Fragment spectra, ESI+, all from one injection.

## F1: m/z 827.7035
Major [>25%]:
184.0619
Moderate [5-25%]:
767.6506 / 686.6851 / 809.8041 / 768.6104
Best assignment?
Best ion formula, uncertain: C48H96N2O6P+. This scan alone may not settle the call. It comes off at 23.9 min.

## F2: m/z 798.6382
Major [>25%]:
739.5646 [C41H81NaO7P+ (C3H9N lost)] / 146.9825 [C2H5NaO4P+] / 593.5896 [C39H77O3+]
Moderate [5-25%]:
615.5715 [C39H76NaO3+ (C5H14NO4P lost)] / 798.6472 [C44H90NNaO7P+ (precursor)]
Best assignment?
Probably PC O-36:0, C44H90NO7P, as [M+Na]+. It comes off at 24.0 min.

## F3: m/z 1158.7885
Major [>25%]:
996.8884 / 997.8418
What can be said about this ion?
Best ion formula, uncertain: C60H113NNaO18+. Another ion of the same compound would help confirm this. It comes off at 23.9 min.

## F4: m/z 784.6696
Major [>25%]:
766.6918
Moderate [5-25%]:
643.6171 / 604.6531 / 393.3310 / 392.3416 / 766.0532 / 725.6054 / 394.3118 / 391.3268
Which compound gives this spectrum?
Best ion formula, uncertain: C46H90NO8+. This scan alone may not settle the call. Some main peaks are unassigned, so the spectrum may be mixed. It comes off at 23.7 min.

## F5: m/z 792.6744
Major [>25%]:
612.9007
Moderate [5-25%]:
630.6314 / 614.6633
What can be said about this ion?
Best ion formula, uncertain: C48H90NO7+. Some main peaks are unassigned, so the spectrum may be mixed. It comes off at 23.6 min.

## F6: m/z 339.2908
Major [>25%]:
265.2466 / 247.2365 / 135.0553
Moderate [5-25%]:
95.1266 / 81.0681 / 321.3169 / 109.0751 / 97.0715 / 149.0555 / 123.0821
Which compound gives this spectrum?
Best ion formula, uncertain: C21H39O3+. This scan alone may not settle the call. Some main peaks are unassigned, so the spectrum may be mixed. It comes off at 23.5 min.

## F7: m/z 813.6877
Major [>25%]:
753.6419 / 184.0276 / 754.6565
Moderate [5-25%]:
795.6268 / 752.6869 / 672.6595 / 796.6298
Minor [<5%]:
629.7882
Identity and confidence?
Best ion formula, uncertain: C47H94N2O6P+. This scan alone may not settle the call. It comes off at 23.9 min.

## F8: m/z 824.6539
Major [>25%]:
765.5815 [C43H83NaO7P+ (C3H9N lost)] / 146.9826 [C2H5NaO4P+] / 619.6057 [C41H79O3+] / 641.5922
Moderate [5-25%]:
824.6575 [C46H92NNaO7P+ (precursor)] / 640.6036 / 764.5940 [C43H84NNaO6P+ (C3H8O lost)] / 184.0744
Best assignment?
Best ion formula, uncertain: C46H92NNaO7P+. Class: Glycerophospholipids. It comes off at 24.1 min.

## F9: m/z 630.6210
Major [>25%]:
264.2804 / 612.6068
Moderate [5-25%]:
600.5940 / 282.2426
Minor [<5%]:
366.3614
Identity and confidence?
Composition C42H80NO2+; not identified further. This scan alone may not settle the call. It comes off at 23.6 min.

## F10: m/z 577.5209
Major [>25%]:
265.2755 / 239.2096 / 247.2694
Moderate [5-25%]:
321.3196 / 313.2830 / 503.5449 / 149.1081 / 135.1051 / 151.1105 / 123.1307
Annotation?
Composition C37H69O4+; not identified further. This scan alone may not settle the call. Some main peaks are unassigned, so the spectrum may be mixed. It comes off at 23.4 min.

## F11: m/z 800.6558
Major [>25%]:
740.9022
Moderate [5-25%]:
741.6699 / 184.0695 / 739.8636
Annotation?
Best ion formula, uncertain: C46H91NO7P+. Some main peaks are unassigned, so the spectrum may be mixed. It comes off at 24.0 min.

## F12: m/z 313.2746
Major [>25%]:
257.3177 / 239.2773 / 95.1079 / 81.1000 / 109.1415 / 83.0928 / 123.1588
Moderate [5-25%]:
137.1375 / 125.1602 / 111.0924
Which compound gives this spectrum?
Best ion formula, uncertain: C19H37O3+. This scan alone may not settle the call. Some main peaks are unassigned, so the spectrum may be mixed. It comes off at 23.4 min.

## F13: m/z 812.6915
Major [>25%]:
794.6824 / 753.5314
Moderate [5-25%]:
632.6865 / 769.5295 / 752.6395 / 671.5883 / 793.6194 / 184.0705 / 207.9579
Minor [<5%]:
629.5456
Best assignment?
Best ion formula, uncertain: C48H92NO8+. The selected precursor is its M+2 isotope peak. It comes off at 23.7 min.

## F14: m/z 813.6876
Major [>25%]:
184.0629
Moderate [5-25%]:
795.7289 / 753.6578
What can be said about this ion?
Best ion formula, uncertain: C47H94N2O6P+. This scan alone may not settle the call. It comes off at 23.5 min.

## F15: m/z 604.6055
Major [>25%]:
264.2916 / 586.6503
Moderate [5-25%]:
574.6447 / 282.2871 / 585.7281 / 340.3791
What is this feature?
Best ion formula, uncertain: C40H78NO2+. This scan alone may not settle the call. Some main peaks are unassigned, so the spectrum may be mixed. It comes off at 23.7 min.

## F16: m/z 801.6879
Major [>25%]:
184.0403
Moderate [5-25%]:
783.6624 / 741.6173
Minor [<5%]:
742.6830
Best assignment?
Best ion formula, uncertain: C46H94N2O6P+. It comes off at 24.0 min.

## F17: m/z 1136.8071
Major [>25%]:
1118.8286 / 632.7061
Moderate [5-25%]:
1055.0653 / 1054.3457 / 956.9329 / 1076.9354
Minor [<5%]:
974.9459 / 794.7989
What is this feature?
Best ion formula, uncertain: C60H114NO18+. This scan alone may not settle the call. Some main peaks are unassigned, so the spectrum may be mixed. It comes off at 23.9 min.

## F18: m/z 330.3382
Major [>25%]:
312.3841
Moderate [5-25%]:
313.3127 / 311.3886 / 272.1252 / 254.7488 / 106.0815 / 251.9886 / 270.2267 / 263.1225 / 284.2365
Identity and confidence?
Best ion formula, uncertain: C20H44NO2+. Some main peaks are unassigned, so the spectrum may be mixed. It comes off at 24.1 min.

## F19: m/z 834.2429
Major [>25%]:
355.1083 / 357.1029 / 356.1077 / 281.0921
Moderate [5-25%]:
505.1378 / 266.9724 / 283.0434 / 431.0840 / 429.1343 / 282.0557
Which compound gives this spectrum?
Likely siloxane background ion. This scan alone may not settle the call. It comes off at 23.7 min.

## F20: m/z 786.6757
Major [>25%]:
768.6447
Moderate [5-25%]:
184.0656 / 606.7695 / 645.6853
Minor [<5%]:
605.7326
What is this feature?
Best ion formula, uncertain: C46H90NO8+. The selected precursor is its M+2 isotope peak. It comes off at 23.7 min.

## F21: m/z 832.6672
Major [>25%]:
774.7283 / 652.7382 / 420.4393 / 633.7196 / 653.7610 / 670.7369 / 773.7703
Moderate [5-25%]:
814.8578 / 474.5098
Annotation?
Best ion formula, uncertain: C48H91NNaO8+. Another ion of the same compound would help confirm this. It comes off at 23.6 min.

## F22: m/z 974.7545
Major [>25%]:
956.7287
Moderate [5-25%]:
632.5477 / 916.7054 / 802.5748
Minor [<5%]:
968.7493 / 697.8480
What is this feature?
Best ion formula, uncertain: C54H104NO13+. This scan alone may not settle the call. Some main peaks are unassigned, so the spectrum may be mixed. It comes off at 24.2 min.

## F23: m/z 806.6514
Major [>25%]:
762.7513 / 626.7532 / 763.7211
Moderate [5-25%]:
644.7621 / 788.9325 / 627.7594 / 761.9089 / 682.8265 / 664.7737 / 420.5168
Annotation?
Composition C46H89NNaO8+; not identified further. Another ion of the same compound would help confirm this. It comes off at 23.7 min.

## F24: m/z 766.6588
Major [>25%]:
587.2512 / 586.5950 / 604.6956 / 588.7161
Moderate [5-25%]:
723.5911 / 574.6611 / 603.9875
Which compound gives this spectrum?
Best ion formula, uncertain: C46H88NO7+. Some main peaks are unassigned, so the spectrum may be mixed. It comes off at 23.7 min.

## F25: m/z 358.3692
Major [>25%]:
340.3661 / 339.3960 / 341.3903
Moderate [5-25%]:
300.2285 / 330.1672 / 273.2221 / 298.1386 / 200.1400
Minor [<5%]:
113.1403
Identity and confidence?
Best ion formula, uncertain: C22H48NO2+. It comes off at 23.8 min.

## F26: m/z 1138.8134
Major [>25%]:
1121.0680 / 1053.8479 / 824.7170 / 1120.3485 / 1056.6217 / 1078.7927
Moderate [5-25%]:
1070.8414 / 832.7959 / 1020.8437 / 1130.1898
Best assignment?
Best ion formula, uncertain: C60H114NO18+. The selected precursor is its M+2 isotope peak. It comes off at 23.9 min.

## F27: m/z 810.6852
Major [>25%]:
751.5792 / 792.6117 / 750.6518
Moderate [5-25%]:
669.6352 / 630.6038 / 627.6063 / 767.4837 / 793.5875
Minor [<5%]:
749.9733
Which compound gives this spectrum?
Best ion formula, uncertain: C48H92NO8+. This scan alone may not settle the call. Some main peaks are unassigned, so the spectrum may be mixed. It comes off at 23.8 min.

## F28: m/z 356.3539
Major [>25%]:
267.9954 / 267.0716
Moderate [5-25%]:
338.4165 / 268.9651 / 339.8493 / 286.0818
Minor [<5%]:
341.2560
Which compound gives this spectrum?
Composition C22H46NO2+; not identified further. Some main peaks are unassigned, so the spectrum may be mixed. It comes off at 23.8 min.

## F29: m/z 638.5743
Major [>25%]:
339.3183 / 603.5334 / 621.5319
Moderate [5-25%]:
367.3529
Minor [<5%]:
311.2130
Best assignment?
Best ion formula, uncertain: C39H76NO5+. It comes off at 23.5 min.

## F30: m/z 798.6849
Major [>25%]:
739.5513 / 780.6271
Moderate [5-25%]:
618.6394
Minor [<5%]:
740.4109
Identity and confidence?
Best ion formula, uncertain: C47H92NO8+. This scan alone may not settle the call. Some main peaks are unassigned, so the spectrum may be mixed. It comes off at 24.2 min.

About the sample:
Organism or sample type: Homo sapiens
MS platform: LTQ Orbitrap Velos
Study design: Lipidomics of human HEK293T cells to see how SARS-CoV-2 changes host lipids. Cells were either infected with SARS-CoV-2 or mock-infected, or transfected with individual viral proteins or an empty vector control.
Sample metadata: time: 48 h; material: cells; treatment: viral protein S plasmid; strain: HEK293T
Data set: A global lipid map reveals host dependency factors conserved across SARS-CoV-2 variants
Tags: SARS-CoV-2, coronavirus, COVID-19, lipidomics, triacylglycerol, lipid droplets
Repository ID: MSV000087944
